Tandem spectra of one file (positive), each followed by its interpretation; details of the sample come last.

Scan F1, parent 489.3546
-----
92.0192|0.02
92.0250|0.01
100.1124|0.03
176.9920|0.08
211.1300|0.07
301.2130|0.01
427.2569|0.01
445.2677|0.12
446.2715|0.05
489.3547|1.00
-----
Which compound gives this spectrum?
Ion formula probably C28H50NaO5+. Another ion of the same compound would help confirm this. Elutes at 5.7 min.

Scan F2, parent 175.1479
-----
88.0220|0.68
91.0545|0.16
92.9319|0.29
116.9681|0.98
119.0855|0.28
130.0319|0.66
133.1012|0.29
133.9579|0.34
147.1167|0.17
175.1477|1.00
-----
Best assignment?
Neutral losses: C2H4 to 147.1167, C3H6 to 133.1012, C4H8 to 119.0855. By mass alone: 147.1167 C11H15+, 133.1012 C10H13+, 119.0855 C9H11+, 91.0545 C7H7+. Possible markers: 91.0545 (benzyl or tropylium). No formula scored well. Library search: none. Elutes at 5.7 min.

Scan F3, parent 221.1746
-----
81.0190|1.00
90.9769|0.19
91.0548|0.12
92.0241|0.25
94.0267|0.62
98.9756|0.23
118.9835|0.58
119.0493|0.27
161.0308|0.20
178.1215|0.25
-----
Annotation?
By mass alone: 92.0241 C4H2N3+. No formula scored well. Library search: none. Elutes at 5.7 min.

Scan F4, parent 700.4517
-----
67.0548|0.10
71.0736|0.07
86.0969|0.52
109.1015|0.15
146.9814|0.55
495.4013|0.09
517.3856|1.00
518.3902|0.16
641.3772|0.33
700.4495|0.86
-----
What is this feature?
By mass alone: 109.1015 C8H13+, 86.0969 C5H12N+, 67.0548 C5H7+. No formula scored well. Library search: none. Elutes at 5.7 min.

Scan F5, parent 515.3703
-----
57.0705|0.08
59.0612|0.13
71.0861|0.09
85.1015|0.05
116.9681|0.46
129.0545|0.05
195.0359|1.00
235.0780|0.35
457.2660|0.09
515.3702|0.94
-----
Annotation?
Ion formula probably C30H52NaO5+. Another ion of the same compound would help confirm this. Some main peaks are unassigned, so the spectrum may be mixed. Elutes at 5.7 min.

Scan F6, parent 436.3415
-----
57.0705|0.11 C4H9+
69.0705|0.05 C5H9+
71.0861|0.23 C5H11+
73.0289|0.04 C3H5O2+
89.0598|0.04
95.0859|0.04 C7H11+
149.0231|1.00 C8H5O3+
167.0338|0.14 C8H7O4+
391.3419|0.10
-----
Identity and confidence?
Ion C26H46NO4+, likely [M+NH4]+ of C26H42O4; structure open. Class: Benzene and substituted derivatives. Estimated probability 0.88. Elutes at 5.7 min.
Candidates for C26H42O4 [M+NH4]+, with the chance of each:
- 11% Dinonyl phthalate, CCCCCCCCCOC(=O)c1ccccc1C(=O)OCCCCCCCCC
- 5% Octyl decyl phthalate, CCCCCCCCCCOC(=O)c1ccccc1C(=O)OCCCCCCCC
- 4% 1-O-heptyl 2-O-undecyl benzene-1,2-dicarboxylate, CCCCCCCCCCCOC(=O)c1ccccc1C(=O)OCCCCCCC
- 3% bis(2-ethylheptyl) benzene-1,2-dicarboxylate, CCCCCC(CC)COC(=O)c1ccccc1C(=O)OCC(CC)CCCCC
- 77% other

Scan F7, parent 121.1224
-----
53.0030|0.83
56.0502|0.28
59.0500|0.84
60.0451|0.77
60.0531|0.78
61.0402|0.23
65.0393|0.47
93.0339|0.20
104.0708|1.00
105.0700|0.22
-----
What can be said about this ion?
No formula scored well. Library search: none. Elutes at 5.8 min.

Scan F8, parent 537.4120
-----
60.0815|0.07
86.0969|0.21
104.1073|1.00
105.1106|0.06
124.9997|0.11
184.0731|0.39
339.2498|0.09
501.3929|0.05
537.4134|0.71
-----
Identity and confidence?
By mass alone: 104.1073 C5H14NO+, 86.0969 C5H12N+. Possible markers: 104.1073 (choline). No formula scored well. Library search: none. Elutes at 5.8 min.

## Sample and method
Mass spectrometer: Q-Exactive MS
Study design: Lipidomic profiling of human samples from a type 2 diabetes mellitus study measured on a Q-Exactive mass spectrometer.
Run type: pooled QC
Data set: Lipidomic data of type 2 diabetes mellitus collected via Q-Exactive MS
